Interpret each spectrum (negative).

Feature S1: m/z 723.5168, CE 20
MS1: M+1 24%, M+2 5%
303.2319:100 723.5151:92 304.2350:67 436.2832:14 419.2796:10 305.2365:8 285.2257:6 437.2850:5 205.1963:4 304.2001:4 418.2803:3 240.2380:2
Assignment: [M-H]- of PE O-36:5, C41H74NO7P. What was isolated is the M+1 isotope of that ion. (p = 0.91). Retention time: 774 s.

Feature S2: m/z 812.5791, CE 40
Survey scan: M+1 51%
303.2312:100[C20H31O2-] 307.2631:16[C20H35O2-] 205.1946:12[C15H25-] 152.9953:12[C3H6O5P-] 259.2404:9 304.2332:9 277.2184:9 159.0806:9[C11H11O-] 466.3268:9 110.0687:9 448.3152:9 397.0076:8 286.2561:7 193.1261:7
Assignment: Tentatively the lipid PC O-36:4 (C44H82NO7P, [M+HCOO]-). (p = 0.57). Retention time: 775 s.

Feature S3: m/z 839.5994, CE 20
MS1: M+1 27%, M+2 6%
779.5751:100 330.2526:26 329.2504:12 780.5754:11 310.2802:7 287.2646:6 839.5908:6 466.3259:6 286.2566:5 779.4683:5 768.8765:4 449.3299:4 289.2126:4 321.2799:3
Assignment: Ion formula C47H85NO9P-; adduct and structure open. What was isolated is the M+1 isotope of that ion. Retention time: 776 s.

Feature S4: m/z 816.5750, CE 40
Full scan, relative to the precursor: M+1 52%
281.2463:100 267.2313:91[C17H31O2-] 253.2171:17[C16H29O2-] 224.0676:15[C11H12O5-•] 295.2620:11 285.2621:10 260.2482:9 303.2343:8 267.0695:7 254.2240:6 168.0401:6 304.2329:5 186.8593:4 267.7713:4
Assignment: Ion formula C44H83NO10P-; adduct and structure open. (p = 0.99). Retention time: 778 s.

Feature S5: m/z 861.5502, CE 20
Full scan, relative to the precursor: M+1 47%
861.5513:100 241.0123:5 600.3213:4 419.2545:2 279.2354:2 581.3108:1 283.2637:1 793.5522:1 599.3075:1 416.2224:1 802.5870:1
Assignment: Ion formula C45H82O13P-; adduct and structure open. A better scan would help confirm this. Retention time: 778 s.

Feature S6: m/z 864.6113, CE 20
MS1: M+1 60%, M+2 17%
804.5914:100[C47H83NO7P- (loss of C2H4O2)] 329.2467:40[C22H33O2-] 864.6148:13[C49H87NO9P- precursor] 805.5889:11 733.5211:8 112.9834:4 804.9456:3 803.9083:2
Assignment: Tentatively the lipid PE O-42:6 (C47H84NO7P, [M+CH3COO]-). (p = 0.51). Retention time: 779 s.

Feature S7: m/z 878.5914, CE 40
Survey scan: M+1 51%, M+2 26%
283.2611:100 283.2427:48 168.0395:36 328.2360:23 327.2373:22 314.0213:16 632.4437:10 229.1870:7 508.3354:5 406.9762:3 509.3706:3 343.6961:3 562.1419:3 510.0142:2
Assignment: Ion formula C49H85NO10P-; adduct and structure open. A better scan would help confirm this. Much of the strong signal is not assigned to this ion. Retention time: 780 s.

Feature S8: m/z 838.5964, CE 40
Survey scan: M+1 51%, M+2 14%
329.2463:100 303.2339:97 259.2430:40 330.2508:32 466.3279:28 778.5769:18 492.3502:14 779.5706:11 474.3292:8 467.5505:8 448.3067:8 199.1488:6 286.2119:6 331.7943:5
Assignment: Ion formula C47H85NO9P-; adduct and structure open. A better scan would help confirm this. Retention time: 780 s.

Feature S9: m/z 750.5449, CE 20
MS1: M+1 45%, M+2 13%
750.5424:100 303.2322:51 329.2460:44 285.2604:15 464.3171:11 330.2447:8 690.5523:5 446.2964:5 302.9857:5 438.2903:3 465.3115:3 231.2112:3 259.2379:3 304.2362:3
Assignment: Ion C43H77NO7P-, likely [M-H]- of C43H78NO7P; structure open. Retention time: 782 s.

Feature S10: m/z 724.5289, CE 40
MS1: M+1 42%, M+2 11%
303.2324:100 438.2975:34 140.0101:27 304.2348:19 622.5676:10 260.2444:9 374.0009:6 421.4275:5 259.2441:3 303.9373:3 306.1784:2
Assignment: No formula scored well. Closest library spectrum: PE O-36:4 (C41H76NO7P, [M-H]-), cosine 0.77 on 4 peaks; too weak to name it. Retention time: 782 s.

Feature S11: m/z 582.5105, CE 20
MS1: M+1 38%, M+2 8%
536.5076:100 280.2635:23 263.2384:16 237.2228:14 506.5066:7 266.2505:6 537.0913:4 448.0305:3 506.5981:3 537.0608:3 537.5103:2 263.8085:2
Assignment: Ion formula probably C35H68NO5-. This ion alone may not settle the call. Retention time: 783 s.

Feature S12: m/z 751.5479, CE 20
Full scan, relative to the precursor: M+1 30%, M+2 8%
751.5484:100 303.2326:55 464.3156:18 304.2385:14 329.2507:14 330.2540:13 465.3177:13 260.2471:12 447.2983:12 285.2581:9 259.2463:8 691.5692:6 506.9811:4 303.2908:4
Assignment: Ion formula C43H77NO7P-; adduct and structure open. What was isolated is the M+1 isotope of that ion. Retention time: 783 s.

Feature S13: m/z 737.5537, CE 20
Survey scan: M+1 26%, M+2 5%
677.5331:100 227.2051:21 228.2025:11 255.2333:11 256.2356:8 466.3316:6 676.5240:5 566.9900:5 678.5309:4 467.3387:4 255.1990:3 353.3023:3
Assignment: Tentatively the lipid PC O-30:0 (C38H78NO7P, [M+HCOO]-). What was isolated is the M+1 isotope of that ion. (p = 0.66). Retention time: 783 s.

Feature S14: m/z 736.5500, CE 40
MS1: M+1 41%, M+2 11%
227.2012:100[C14H27O2-] 255.2294:27 466.3288:6[C23H49NO6P-] 420.2872:5[C21H43NO5P-] 228.2033:4 448.3165:3
Assignment: Tentatively the lipid PC O-30:0 (C38H78NO7P, [M+HCOO]-). (p = 0.67). Retention time: 784 s.

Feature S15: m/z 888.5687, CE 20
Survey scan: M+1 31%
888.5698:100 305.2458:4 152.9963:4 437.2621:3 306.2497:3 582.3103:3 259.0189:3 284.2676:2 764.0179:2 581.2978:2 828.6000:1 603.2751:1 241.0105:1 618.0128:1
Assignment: Ion formula C47H84O13P-; adduct and structure open. What was isolated is the M+1 isotope of that ion. Retention time: 784 s.

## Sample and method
Instrument: Agilent 6560 Ion Mobility
Run details: method: negative mode, DDA, reversed phase lipidomics; run type: pooled QC; material: Kidney; chromatography: Reversed phase; Thermo Hypersil GOLD aQ (100 x 2.1mm,1.9um)
Data set: Hypertonic stress promotes intracellular lipid accumulation via glutamine anaplerosis
